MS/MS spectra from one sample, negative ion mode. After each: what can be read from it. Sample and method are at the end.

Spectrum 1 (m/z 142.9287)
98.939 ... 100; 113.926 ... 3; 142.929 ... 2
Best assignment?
Likely inorganic or metal-containing ion. This scan alone may not settle the call. Observed at 6.3 min. CE 30.

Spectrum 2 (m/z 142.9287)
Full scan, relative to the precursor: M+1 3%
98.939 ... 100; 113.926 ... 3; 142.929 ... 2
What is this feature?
Likely inorganic or metal-containing ion. This scan alone may not settle the call. Observed at 6.2 min. CE 30.

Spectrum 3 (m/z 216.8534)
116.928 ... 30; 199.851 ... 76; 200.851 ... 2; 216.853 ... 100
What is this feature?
Likely inorganic or metal-containing ion. Observed at 6.2 min. CE 30.

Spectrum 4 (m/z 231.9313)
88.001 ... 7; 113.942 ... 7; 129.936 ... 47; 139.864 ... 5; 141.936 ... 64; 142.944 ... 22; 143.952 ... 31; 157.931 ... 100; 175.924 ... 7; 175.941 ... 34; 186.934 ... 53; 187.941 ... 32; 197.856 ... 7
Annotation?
Likely inorganic or metal-containing ion. Observed at 6.3 min. CE 30.

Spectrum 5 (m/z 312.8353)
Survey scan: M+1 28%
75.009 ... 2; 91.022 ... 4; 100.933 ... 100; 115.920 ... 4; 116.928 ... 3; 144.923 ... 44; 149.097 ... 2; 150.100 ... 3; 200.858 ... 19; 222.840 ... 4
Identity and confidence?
Likely inorganic or metal-containing ion. Observed at 6.2 min. CE 30.

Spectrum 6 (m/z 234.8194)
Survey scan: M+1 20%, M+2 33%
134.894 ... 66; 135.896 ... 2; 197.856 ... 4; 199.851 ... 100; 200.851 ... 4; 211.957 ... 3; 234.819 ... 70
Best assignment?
Likely inorganic or metal-containing ion. Observed at 6.2 min. CE 30.

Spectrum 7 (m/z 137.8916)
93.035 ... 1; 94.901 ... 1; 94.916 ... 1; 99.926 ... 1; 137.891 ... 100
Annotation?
Likely inorganic or metal-containing ion. Observed at 6.2 min. CE 30.

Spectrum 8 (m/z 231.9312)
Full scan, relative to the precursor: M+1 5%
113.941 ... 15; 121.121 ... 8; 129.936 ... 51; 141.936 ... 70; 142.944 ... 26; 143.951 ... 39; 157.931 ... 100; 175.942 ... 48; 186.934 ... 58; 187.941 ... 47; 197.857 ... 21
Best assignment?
Likely inorganic or metal-containing ion. Observed at 6.2 min. CE 30.

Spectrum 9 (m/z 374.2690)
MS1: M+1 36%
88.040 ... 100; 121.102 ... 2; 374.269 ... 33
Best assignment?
Tentatively the lipid FA 20:4 amide of alanine (C23H37NO3, [M-H]-). This scan alone may not settle the call. Observed at 6.2 min. CE 30.

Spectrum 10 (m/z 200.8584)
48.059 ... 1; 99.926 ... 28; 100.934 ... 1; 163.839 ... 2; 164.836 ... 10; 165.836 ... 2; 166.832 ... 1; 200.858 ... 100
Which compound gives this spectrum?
Likely inorganic or metal-containing ion. Observed at 6.2 min. CE 30.

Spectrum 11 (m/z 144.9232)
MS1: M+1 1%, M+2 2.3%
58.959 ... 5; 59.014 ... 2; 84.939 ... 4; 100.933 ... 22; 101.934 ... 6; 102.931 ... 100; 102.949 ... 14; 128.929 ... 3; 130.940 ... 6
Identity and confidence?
Likely inorganic or metal-containing ion. Observed at 6.2 min. CE 30.

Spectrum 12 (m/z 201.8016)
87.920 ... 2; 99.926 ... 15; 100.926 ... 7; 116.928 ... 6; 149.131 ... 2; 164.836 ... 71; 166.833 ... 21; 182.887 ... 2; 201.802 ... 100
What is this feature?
Likely inorganic or metal-containing ion. Observed at 6.2 min. CE 30.

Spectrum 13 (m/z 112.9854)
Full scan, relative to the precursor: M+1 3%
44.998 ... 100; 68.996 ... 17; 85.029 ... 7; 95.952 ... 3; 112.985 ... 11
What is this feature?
Precursor loses CO2 to 68.996. Composition C2F3O2-; not identified further. Much of the strong signal is not assigned to this ion. Observed at 6.2 min. CE 30.

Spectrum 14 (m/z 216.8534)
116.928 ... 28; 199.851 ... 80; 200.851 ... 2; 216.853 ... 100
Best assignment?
Likely inorganic or metal-containing ion. Observed at 6.2 min. CE 30.

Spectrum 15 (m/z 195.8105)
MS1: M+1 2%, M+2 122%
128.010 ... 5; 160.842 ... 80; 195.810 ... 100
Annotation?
Likely inorganic or metal-containing ion. This scan alone may not settle the call. Observed at 6.2 min. CE 30.

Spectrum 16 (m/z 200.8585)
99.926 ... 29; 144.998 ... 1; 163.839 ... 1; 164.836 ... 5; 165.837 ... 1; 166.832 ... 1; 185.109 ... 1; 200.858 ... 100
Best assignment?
Likely inorganic or metal-containing ion. Observed at 6.3 min. CE 30.

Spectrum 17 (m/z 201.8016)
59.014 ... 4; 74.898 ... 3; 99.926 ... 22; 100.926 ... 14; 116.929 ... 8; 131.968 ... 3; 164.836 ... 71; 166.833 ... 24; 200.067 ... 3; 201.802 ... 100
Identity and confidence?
Likely inorganic or metal-containing ion. Observed at 6.3 min. CE 30.

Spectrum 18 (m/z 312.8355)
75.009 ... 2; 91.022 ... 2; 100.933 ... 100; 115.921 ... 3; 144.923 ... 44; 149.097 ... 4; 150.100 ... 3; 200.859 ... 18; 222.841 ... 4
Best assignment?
Likely inorganic or metal-containing ion. Observed at 6.2 min. CE 30.

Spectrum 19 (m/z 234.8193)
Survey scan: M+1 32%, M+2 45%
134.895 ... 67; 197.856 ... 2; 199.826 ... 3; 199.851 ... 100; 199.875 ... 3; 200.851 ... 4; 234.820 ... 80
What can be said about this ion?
Likely inorganic or metal-containing ion. Observed at 6.3 min. CE 30.

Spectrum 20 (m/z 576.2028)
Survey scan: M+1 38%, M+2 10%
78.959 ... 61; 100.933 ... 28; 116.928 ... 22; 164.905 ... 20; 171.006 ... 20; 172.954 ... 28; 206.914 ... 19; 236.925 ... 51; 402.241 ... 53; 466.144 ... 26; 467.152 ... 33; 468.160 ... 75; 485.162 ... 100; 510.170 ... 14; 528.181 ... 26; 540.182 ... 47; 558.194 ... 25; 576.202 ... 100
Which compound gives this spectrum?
Precursor loses 2 H2O to 540.182. Tentative formulas, best first: C25H39NO10PS- (80% of fragment height). Observed at 6.3 min. CE 30.

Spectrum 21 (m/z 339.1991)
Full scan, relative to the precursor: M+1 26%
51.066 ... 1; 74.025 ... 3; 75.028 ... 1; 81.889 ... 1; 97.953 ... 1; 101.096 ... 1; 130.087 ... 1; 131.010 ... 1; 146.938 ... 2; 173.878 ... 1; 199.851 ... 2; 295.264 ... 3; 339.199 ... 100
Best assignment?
No confident match or formula. Observed at 6.2 min. CE 30.

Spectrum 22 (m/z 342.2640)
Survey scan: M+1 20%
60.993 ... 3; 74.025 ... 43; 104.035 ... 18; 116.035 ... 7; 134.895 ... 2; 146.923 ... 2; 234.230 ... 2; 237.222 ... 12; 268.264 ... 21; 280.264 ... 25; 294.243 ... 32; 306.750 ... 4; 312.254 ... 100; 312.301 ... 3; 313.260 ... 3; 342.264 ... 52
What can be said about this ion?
Precursor loses CH2O to 312.254, C2H2O3 to 268.264. Likely Ser-C16:0, CCCCCCCCCCCCCCCC(=O)NC(CO)C(=O)O or a close isomer (C19H37NO4, [M-H]-). Likely class: Carboxylic acids and derivatives. Observed at 6.2 min. CE 30.
Structure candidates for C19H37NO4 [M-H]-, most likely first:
Ser-C16:0, CCCCCCCCCCCCCCCC(=O)NC(CO)C(=O)O, p=85%
other, p=15%

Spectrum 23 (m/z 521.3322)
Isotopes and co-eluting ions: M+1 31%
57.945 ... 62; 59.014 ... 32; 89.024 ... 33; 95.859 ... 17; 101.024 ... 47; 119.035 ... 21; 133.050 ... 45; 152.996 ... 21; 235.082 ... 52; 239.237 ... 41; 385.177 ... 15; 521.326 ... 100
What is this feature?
No annotation. Observed at 6.3 min. CE 30.

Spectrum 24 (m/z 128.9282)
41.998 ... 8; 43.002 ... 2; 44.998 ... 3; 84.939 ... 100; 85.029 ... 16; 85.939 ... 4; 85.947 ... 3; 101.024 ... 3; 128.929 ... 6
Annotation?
Likely inorganic or metal-containing ion. The spectrum may be mixed. Observed at 6.3 min. CE 30.

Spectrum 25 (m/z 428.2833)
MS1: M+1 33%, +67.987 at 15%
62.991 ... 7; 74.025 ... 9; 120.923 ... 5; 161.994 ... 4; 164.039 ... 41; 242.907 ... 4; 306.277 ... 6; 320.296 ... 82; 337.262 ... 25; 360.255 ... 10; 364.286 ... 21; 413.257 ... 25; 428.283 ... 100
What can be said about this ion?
Tentative formulas, best first: C23H42NO4S- (64% of fragment height). The first would be C23H43NO4S as [M-H]-. Observed at 6.2 min. CE 30.

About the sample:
Organism: Mus musculus
Mass spectrometer: Thermo Orbitrap Exploris 120
This injection: extract: 80% methanol-water; material: ileal contents; dose: 24 mg/kg; time: 8 weeks; treatment: sodium fluoride (gavage); strain: C57BL/6J
Data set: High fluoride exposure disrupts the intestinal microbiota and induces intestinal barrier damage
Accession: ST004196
